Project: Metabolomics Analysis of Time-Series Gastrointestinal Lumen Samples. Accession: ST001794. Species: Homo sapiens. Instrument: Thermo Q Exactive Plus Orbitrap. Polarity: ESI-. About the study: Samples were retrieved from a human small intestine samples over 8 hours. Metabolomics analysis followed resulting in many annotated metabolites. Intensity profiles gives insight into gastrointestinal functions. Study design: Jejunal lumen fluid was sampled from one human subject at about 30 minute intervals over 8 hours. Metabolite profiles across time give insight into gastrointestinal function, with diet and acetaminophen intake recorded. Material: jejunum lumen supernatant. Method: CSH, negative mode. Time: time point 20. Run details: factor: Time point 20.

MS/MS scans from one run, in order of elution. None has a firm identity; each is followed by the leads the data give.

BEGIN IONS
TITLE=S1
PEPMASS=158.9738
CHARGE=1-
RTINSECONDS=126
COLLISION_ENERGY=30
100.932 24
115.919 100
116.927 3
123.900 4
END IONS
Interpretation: Likely inorganic or metal-containing ion.

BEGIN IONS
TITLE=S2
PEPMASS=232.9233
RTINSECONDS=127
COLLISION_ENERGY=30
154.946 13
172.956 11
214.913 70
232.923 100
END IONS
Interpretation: Likely inorganic or metal-containing ion. A better scan would help confirm this.

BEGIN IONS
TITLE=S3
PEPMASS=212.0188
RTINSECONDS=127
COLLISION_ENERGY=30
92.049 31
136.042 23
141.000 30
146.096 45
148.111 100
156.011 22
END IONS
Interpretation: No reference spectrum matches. No formula scored well. The spectrum may be mixed.

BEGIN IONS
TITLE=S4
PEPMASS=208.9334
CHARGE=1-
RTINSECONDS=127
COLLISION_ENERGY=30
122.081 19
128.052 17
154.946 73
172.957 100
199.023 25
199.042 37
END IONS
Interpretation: Likely inorganic or metal-containing ion.

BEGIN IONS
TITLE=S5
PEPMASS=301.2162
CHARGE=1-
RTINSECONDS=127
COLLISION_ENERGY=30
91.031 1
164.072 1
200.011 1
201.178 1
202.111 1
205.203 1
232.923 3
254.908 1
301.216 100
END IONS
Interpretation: Tentative composition C20H29O2-. A better scan would help confirm this.

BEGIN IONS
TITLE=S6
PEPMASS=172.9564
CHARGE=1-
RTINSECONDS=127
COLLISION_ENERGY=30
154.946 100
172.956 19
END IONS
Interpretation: Tentative composition C7H3Cl2O-. May be an in-source fragment.

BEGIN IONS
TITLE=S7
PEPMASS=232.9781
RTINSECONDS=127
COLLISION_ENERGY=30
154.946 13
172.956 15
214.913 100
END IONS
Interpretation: Likely inorganic or metal-containing ion. The spectrum may be mixed.

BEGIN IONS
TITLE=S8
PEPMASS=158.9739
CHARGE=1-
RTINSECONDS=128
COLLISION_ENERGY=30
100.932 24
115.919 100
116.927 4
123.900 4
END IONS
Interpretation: Likely inorganic or metal-containing ion.

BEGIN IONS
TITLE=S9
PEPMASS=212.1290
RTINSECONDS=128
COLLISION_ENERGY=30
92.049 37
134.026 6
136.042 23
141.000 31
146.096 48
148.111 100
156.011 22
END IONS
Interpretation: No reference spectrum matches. No formula scored well. Losses from the precursor: CH2O2 + H2O to 148.111. The spectrum may be mixed.

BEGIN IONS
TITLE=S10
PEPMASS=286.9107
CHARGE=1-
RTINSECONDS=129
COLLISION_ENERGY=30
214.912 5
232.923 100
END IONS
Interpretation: Likely metal adduct ion.

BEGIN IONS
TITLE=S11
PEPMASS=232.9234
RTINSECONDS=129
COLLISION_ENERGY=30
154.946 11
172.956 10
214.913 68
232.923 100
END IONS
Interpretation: Likely inorganic or metal-containing ion.

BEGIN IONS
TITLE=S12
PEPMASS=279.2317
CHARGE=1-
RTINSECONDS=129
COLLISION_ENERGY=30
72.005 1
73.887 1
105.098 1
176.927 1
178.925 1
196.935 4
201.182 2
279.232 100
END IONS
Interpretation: Tentative composition C18H31O2-. A better scan would help confirm this.

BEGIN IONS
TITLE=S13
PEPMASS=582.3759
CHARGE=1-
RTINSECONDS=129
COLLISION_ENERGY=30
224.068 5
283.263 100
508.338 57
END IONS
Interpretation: A weak lead: LPC 18:0, C26H54NO7P, [M+CH3COO]-.
Assigned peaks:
  m/z 508.338 C25H51NO7P- (loss of C3H6O2)
  m/z 283.263 C18H35O2-
  m/z 224.068 C7H15NO5P-

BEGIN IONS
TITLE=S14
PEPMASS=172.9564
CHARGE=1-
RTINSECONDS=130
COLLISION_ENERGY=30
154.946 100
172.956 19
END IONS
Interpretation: Tentative composition C7H3Cl2O-. May be an in-source fragment.

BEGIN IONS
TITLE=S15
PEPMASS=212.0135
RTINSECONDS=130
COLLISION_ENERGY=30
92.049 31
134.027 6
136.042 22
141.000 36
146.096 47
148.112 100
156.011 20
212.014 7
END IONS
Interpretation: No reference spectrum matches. No formula scored well. The spectrum may be mixed.

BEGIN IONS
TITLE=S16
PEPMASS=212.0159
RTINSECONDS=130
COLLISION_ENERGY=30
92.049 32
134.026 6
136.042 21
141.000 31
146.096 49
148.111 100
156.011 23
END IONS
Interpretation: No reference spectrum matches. No formula scored well. The spectrum may be mixed.

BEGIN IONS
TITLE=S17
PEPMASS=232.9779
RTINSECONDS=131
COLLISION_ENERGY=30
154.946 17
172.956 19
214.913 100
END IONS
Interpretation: Likely inorganic or metal-containing ion. The spectrum may be mixed.

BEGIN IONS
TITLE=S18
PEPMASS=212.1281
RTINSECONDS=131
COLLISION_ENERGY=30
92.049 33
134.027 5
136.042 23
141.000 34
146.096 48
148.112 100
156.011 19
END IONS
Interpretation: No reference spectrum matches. No formula scored well. Losses from the precursor: CH2O2 + H2O to 148.112. The spectrum may be mixed.

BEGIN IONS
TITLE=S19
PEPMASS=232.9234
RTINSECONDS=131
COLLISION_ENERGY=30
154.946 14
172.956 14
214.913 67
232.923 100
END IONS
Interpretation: Likely inorganic or metal-containing ion.

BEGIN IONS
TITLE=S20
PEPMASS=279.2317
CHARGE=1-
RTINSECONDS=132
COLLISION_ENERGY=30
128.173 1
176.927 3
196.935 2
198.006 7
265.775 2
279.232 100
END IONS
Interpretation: Tentative composition C18H31O2-. A better scan would help confirm this.

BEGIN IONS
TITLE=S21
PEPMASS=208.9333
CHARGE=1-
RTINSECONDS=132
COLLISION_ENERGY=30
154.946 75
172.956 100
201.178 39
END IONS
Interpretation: Likely formula C7H5Cl3O ([M-H]-, ion C7H4Cl3O-). A better scan would help confirm this.
Assigned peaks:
  m/z 172.956 C7H3Cl2O- (loss of HCl)

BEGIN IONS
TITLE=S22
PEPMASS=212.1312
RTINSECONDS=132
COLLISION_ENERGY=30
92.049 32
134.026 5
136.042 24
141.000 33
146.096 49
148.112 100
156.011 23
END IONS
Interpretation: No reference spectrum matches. No formula scored well. The spectrum may be mixed.

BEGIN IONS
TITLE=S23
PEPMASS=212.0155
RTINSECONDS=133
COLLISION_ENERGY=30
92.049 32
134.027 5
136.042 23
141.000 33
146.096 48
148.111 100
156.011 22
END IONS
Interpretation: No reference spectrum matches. No formula scored well. The spectrum may be mixed.

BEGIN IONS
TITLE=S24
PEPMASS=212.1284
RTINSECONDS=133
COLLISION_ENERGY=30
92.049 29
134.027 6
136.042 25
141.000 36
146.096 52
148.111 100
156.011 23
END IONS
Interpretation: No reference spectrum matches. No formula scored well. Losses from the precursor: CH2O2 + H2O to 148.111. The spectrum may be mixed.

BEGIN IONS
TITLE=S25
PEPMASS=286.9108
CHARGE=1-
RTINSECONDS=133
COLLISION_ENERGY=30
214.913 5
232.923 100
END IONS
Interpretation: Likely metal adduct ion.
